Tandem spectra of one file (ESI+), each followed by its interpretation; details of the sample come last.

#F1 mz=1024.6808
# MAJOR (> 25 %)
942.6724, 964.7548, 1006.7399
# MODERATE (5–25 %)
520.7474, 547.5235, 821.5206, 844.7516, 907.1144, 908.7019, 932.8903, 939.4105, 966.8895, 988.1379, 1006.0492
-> Ion formula probably C52H98NO18+. This scan alone may not settle the call. Much of the strong signal is not assigned to this ion. Retention time: 17.9 min.

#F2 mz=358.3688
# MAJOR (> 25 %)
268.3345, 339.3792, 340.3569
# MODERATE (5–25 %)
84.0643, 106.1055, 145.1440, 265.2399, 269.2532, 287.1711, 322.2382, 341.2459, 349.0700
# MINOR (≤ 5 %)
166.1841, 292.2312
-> The ion is C22H48NO2+. Retention time: 18.0 min.

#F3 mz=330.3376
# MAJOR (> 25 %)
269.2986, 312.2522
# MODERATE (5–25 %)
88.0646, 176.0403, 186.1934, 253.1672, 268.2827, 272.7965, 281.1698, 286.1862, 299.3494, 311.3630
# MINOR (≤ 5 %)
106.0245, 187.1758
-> Ion formula probably C20H44NO2+. Much of the strong signal is not assigned to this ion. Retention time: 18.0 min.

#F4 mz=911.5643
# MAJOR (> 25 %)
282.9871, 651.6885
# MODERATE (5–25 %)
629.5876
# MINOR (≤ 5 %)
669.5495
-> Ion formula probably C47H85NaO13P+. Much of the strong signal is not assigned to this ion. Retention time: 18.0 min.

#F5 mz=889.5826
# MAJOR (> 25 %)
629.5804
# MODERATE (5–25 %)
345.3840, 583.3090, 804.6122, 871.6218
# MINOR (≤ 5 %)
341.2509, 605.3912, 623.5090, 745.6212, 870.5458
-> Tentatively the lipid PI 38:3 (C47H85O13P, [M+H]+). This scan alone may not settle the call. Confidence 0.68. Retention time: 18.0 min.

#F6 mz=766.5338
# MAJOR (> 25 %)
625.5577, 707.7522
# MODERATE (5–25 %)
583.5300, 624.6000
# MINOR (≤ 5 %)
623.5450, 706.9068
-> Ion formula probably C43H75NO8P+. What was isolated is the M+2 isotope of that ion. Retention time: 18.1 min.

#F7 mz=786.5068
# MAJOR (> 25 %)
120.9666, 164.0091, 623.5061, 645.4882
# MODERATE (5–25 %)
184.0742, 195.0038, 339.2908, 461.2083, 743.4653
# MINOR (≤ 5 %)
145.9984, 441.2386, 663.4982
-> Ion formula probably C43H74NNaO8P+. Likely class: Glycerophospholipids. Confidence 0.80. Retention time: 18.2 min.
Peaks: 145.9984 C2H6NNaO3P+ | 164.0091 C2H8NNaO4P+ | 195.0038 C3H9NaO6P+ | 339.2908 C21H39O3+ | 441.2386 C21H39NaO6P+ | 461.2083 C23H35NaO6P+ | 623.5061 C41H67O4+ | 743.4653 C41H69NaO8P+ (C2H5N lost)

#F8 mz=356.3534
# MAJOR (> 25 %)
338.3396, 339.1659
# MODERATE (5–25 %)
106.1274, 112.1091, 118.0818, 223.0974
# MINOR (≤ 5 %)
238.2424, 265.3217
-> Ion formula probably C22H46NO2+. Retention time: 18.2 min.

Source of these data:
Sample origin: Homo sapiens
Acquired on: LTQ Orbitrap Velos
Study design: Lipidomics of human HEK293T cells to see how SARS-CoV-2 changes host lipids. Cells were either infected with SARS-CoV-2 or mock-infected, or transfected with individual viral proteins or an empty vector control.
Treatment: viral protein orf6 plasmid
Material: cells
Strain: HEK293T
Time: 48 h
Dataset: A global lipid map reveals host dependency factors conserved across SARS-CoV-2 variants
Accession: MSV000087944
